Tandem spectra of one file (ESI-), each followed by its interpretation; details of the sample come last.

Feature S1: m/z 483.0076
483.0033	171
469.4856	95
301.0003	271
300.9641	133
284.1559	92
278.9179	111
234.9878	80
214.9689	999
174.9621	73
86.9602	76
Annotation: Reads as inorganic or metal-containing ion. The spectrum may be mixed. Retention 7.6 min. CE 40.

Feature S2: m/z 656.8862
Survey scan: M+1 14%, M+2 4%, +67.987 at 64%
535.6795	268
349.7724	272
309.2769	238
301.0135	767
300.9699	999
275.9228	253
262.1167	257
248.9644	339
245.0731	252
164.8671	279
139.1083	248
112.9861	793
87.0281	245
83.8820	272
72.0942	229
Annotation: Reads as inorganic or metal-containing ion. This scan alone may not settle the call. Retention 7.6 min. CE 40.

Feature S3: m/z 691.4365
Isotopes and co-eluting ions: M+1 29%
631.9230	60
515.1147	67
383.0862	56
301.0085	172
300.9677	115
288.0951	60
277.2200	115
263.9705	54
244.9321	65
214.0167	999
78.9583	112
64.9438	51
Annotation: Likely the lipid PA 36:6 (C39H65O8P, [M-H]-). This scan alone may not settle the call. Retention 7.6 min. CE 40.
Peak assignments: 78.9583: O3P-; 301.0085: C11H10O8P-; 383.0862: C17H20O8P-

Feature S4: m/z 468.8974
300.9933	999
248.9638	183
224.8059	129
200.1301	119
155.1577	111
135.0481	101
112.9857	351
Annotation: Reads as inorganic or metal-containing ion. The spectrum may be mixed. Retention 7.6 min. CE 40.

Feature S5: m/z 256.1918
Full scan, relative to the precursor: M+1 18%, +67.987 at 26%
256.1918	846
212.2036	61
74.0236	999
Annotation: Candidate ion formulas, none certain: C14H26NO3-, score 0.87. The first would be C14H27NO3 as [M-H]-. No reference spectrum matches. Retention 7.6 min. CE 40.

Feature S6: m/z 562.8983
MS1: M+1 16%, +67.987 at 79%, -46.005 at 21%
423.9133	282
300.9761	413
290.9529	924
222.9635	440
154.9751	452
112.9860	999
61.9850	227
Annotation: Reads as inorganic or metal-containing ion. Retention 7.6 min. CE 40.

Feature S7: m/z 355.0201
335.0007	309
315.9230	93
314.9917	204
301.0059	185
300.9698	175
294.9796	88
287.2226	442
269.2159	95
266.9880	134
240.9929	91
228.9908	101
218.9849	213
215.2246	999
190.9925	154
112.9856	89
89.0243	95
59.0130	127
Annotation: Formula: undetermined. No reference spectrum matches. The spectrum may be mixed. Retention 7.6 min. CE 40.

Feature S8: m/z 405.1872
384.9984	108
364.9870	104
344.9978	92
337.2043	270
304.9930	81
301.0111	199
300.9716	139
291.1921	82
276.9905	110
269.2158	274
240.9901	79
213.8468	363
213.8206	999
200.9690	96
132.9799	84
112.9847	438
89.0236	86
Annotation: Tentative composition C20H28F3O5-. This ion alone may not settle the call. Some main peaks are unassigned, so the spectrum may be mixed. The spectrum may be mixed. Retention 7.6 min. CE 40.

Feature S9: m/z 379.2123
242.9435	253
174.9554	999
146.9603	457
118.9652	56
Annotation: Tentative composition C21H31O6-. This ion alone may not settle the call. Some main peaks are unassigned, so the spectrum may be mixed. The spectrum may be mixed. Retention 7.7 min. CE 40.

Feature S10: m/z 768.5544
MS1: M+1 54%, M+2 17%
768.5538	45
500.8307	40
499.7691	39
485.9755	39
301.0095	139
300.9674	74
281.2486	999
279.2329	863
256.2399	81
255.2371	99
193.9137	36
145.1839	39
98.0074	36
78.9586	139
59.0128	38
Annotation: Tentative composition C43H79NO8P-. This scan alone may not settle the call. Retention 7.9 min. CE 40.

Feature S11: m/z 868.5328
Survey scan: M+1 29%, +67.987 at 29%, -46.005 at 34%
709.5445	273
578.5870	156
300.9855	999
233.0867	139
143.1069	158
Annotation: Tentative composition C44H80NNaO12P-. This ion alone may not settle the call. Retention 8.0 min. CE 40.
Peak assignments: 143.1069: C8H15O2-

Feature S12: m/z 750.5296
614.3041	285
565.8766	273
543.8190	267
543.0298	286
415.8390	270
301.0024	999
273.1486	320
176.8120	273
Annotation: Likely formula C37H74NO8P ([M+CH3COO]-, ion C39H77NO10P-). Some main peaks are unassigned, so the spectrum may be mixed. Retention 8.0 min. CE 40.

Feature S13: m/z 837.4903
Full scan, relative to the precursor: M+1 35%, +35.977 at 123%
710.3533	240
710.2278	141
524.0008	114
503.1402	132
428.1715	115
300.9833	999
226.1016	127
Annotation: Tentative composition C43H75NaO12P-. This ion alone may not settle the call. Retention 8.0 min. CE 40.

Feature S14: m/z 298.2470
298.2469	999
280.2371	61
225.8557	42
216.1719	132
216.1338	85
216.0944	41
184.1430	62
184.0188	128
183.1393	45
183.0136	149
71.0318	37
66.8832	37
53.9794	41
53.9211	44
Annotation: Tentative composition C18H33O3-. What was isolated is the M+1 isotope of that ion. The spectrum may be mixed. Retention 8.1 min. CE 40.

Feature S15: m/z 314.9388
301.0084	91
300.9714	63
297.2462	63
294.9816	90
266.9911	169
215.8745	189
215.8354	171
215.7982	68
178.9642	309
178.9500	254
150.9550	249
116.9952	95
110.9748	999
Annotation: Reads as inorganic or metal-containing ion. The spectrum may be mixed. Retention 8.1 min. CE 40.

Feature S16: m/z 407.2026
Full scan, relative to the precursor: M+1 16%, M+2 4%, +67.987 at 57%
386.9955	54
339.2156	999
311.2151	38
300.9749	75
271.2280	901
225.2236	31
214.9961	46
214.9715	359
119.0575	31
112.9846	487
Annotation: Tentative composition C20H30F3O5-. This ion alone may not settle the call. Retention 8.2 min. CE 40.

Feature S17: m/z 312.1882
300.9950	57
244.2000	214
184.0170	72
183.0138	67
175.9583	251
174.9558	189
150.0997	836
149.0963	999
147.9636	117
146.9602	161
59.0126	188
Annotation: Formula: undetermined. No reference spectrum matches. The spectrum may be mixed. Retention 8.2 min. CE 40.

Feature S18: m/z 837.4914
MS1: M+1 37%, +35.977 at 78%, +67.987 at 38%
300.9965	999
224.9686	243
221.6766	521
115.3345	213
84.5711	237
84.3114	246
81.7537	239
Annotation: Tentative composition C43H75NaO12P-. This ion alone may not settle the call. Some main peaks are unassigned, so the spectrum may be mixed. Retention 8.2 min. CE 40.

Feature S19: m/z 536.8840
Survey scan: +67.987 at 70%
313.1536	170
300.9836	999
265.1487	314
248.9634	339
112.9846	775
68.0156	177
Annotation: Reads as inorganic or metal-containing ion. Retention 8.2 min. CE 40.

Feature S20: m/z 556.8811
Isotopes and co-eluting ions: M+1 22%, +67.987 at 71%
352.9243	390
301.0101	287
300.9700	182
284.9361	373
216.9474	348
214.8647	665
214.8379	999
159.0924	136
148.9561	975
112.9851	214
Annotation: Reads as inorganic or metal-containing ion. Retention 8.3 min. CE 40.

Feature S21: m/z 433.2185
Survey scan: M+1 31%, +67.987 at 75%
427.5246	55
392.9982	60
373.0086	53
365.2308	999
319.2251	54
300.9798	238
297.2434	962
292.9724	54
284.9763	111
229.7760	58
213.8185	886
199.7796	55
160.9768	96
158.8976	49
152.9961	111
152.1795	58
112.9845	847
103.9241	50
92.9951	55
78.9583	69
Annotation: Tentative composition C22H32F3O5-. This ion alone may not settle the call. Retention 8.3 min. CE 40.

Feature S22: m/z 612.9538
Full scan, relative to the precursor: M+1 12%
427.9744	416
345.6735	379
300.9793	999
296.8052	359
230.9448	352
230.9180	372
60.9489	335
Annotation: Reads as inorganic or metal-containing ion. Retention 8.3 min. CE 40.

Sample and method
Source: Triticum aestivum
MS platform: Thermo Q Exactive HF-X Orbitrap
Sample metadata: extract: 80% methanol; method: negative polarity, C18; material: grain; strain: Zhengmai 7698; cultivar: ZM7698; sample source: wheat grains
Data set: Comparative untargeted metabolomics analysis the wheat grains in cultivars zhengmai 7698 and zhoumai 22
